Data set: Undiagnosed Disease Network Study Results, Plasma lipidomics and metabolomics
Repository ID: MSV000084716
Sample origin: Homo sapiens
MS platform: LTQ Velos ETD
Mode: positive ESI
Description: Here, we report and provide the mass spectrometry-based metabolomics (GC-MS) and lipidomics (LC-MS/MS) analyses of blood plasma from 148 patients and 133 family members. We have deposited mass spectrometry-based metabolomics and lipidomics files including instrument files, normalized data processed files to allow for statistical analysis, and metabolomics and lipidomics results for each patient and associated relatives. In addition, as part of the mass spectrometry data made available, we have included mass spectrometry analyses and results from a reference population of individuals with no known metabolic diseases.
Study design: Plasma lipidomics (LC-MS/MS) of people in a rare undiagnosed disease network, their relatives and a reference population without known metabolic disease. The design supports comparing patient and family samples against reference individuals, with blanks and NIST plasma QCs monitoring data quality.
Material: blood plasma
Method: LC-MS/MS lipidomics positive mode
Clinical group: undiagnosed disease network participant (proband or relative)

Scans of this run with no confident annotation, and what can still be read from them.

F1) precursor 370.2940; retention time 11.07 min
Minor (4–15 %): [95.0488 [C6H7O+]	98.0847	233.2801	243.2020	299.3086	339.3195]
Major (15–50 %): [154.0989	199.0833	311.3340]
Dominant (> 50 %): [123.0318 [C6H5NO2+•]]
Which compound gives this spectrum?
Tentative composition C21H40NO4+. Estimated probability 0.78.

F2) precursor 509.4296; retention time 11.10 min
Trace (≤ 4 %): [492.4026 [C30H54NO4+]]
Minor (4–15 %): [357.2725 [C19H37N2O4+]	491.3905]
Major (15–50 %): [154.0795	478.3828]
Dominant (> 50 %): [356.2781 [C20H38NO4+]	509.4281 [precursor]]
What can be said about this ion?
Tentative composition C30H57N2O4+. This scan alone may not settle the call. Estimated probability 0.64.
Ranked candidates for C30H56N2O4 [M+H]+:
  Bis(1,2,2,6,6-pentamethyl-4-piperidyl) sebacate, CN1C(C)(C)CC(OC(=O)CCCCCCCCC(=O)OC2CC(C)(C)N(C)C(C)(C)C2)CC1(C)C (0.24)
  CN1CCC(OC(=O)C(CCCCCCCC(=O)O)C2CCN(C)C(C)(C)C2(C)C)C(C)(C)C1(C)C (0.03)
  bis(1,2,2,5,5-pentamethylpiperidin-4-yl) decanedioate, CN1CC(C)(C)C(OC(=O)CCCCCCCCC(=O)OC2CC(C)(C)N(C)CC2(C)C)CC1(C)C (0.03)
  none of these (0.70)

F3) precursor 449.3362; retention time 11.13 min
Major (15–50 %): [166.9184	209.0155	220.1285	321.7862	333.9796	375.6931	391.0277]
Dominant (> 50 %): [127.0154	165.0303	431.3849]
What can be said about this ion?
Tentative composition C26H45N2O4+. This scan alone may not settle the call.

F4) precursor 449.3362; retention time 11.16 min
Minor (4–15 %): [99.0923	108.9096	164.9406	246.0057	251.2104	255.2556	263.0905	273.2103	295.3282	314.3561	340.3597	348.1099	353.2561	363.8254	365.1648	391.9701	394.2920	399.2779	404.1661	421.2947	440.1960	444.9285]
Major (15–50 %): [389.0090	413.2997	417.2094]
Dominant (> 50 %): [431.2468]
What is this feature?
Tentative composition C26H45N2O4+. This scan alone may not settle the call. Some main peaks are unassigned, so the spectrum may be mixed.

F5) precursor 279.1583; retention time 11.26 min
Minor (4–15 %): [109.1010 [C8H13+]	123.1165 [C9H15+]	137.1325 [C10H17+]	151.1475 [C11H19+]	209.1530 [C13H21O2+]]
Major (15–50 %): [95.0851 [C7H11+]]
Dominant (> 50 %): [149.0231 [C8H5O3+]]
Best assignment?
C16H23O4+; most likely C16H22O4 as [M+H]+. No structure assigned. Estimated probability 0.95.
Ranked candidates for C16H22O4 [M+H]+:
  Dibutyl phthalate, CCCCOC(=O)c1ccccc1C(=O)OCCCC (0.30)
  Diisobutyl phthalate, CC(C)COC(=O)c1ccccc1C(=O)OCC(C)C (0.07)
  MEHP, CCCCC(CC)COC(=O)c1ccccc1C(=O)O (0.05)
  none of these (0.58)

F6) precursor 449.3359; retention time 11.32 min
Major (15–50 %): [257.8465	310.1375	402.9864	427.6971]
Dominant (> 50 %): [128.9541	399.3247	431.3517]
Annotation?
Tentative composition C26H45N2O4+. This scan alone may not settle the call.

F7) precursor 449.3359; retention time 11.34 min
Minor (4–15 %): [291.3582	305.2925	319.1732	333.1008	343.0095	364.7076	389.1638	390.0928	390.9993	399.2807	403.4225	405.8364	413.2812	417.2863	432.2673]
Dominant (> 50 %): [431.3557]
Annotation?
Tentative composition C26H45N2O4+. This scan alone may not settle the call. Some main peaks are unassigned, so the spectrum may be mixed.

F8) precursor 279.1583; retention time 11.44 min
Minor (4–15 %): [121.1004 [C9H13+]	135.1168 [C10H15+]	149.1331 [C11H17+]	151.1483 [C11H19+]	159.1170 [C12H15+]	173.1326 [C13H17+]	177.1273 [C12H17O+]	187.1485 [C14H19+]	191.1426 [C13H19O+]	195.1384 [C12H19O2+]	209.1532 [C13H21O2+]	223.1690 [C14H23O2+]	261.2202]
Major (15–50 %): [95.0851 [C7H11+]	109.1009 [C8H13+]	123.1167 [C9H15+]	137.1324 [C10H17+]]
Dominant (> 50 %): [149.0232 [C8H5O3+]]
What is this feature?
C16H23O4+; most likely C16H22O4 as [M+H]+. No structure assigned. Estimated probability 0.98.
Ranked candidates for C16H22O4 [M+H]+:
  Dibutyl phthalate, CCCCOC(=O)c1ccccc1C(=O)OCCCC (0.30)
  Diisobutyl phthalate, CC(C)COC(=O)c1ccccc1C(=O)OCC(C)C (0.10)
  MEHP, CCCCC(CC)COC(=O)c1ccccc1C(=O)O (0.04)
  none of these (0.56)

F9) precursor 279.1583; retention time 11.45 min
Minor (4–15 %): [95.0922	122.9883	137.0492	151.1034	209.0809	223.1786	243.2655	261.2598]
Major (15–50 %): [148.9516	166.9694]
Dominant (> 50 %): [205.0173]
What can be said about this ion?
Composition C16H23O4+; not identified further. This scan alone may not settle the call. Some main peaks are unassigned, so the spectrum may be mixed.

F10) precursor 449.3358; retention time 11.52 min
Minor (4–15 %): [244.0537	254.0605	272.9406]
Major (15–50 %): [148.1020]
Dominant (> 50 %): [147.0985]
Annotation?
Tentative composition C26H45N2O4+. This scan alone may not settle the call. Some main peaks are unassigned, so the spectrum may be mixed.

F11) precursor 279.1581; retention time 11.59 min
Minor (4–15 %): [121.1009 [C9H13+]	123.1166 [C9H15+]	135.1171 [C10H15+]	149.1334	151.1476 [C11H19+]	173.1323 [C13H17+]	181.1212 [C11H17O2+]	191.1428 [C13H19O+]	195.1378 [C12H19O2+]	209.1533 [C13H21O2+]	223.1697 [C14H23O2+]	261.2202]
Major (15–50 %): [95.0851 [C7H11+]	109.1009 [C8H13+]	137.1322 [C10H17+]]
Dominant (> 50 %): [149.0231 [C8H5O3+]]
What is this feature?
C16H23O4+; most likely C16H22O4 as [M+H]+. No structure assigned. Estimated probability 0.99.
Ranked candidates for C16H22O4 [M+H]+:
  Dibutyl phthalate, CCCCOC(=O)c1ccccc1C(=O)OCCCC (0.30)
  Diisobutyl phthalate, CC(C)COC(=O)c1ccccc1C(=O)OCC(C)C (0.10)
  MEHP, CCCCC(CC)COC(=O)c1ccccc1C(=O)O (0.04)
  none of these (0.56)

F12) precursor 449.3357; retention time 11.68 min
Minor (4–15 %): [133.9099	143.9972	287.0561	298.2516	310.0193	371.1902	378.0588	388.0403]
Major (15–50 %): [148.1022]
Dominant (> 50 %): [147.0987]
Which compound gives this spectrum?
Tentative composition C26H45N2O4+. This scan alone may not settle the call. Some main peaks are unassigned, so the spectrum may be mixed.

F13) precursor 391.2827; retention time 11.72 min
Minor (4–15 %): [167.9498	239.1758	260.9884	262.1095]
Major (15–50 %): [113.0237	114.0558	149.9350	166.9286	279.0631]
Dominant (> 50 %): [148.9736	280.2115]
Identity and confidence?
Tentative composition C24H39O4+. This scan alone may not settle the call. Some main peaks are unassigned, so the spectrum may be mixed.

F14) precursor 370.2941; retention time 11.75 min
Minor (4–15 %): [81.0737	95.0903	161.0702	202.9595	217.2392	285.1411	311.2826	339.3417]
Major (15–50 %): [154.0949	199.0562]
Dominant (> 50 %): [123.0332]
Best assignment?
Tentative composition C21H40NO4+. This scan alone may not settle the call. Some main peaks are unassigned, so the spectrum may be mixed.

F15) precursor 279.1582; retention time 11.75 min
Minor (4–15 %): [95.0851 [C7H11+]	109.1010 [C8H13+]	123.1167 [C9H15+]	137.1326 [C10H17+]	151.1474 [C11H19+]	173.1333	209.1540 [C13H21O2+]	261.2212]
Dominant (> 50 %): [149.0232 [C8H5O3+]]
Best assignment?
C16H23O4+; most likely C16H22O4 as [M+H]+. No structure assigned. Class: Benzene and substituted derivatives. Estimated probability 0.95.
Ranked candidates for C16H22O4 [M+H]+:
  Dibutyl phthalate, CCCCOC(=O)c1ccccc1C(=O)OCCCC (0.30)
  Diisobutyl phthalate, CC(C)COC(=O)c1ccccc1C(=O)OCC(C)C (0.07)
  MEHP, CCCCC(CC)COC(=O)c1ccccc1C(=O)O (0.05)
  none of these (0.58)

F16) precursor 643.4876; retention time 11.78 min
Dominant (> 50 %): [128.9532	215.1268 [C11H19O4+]	339.1906	341.2084]
What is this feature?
Tentative composition C38H68NaO6+. Estimated probability 0.59.
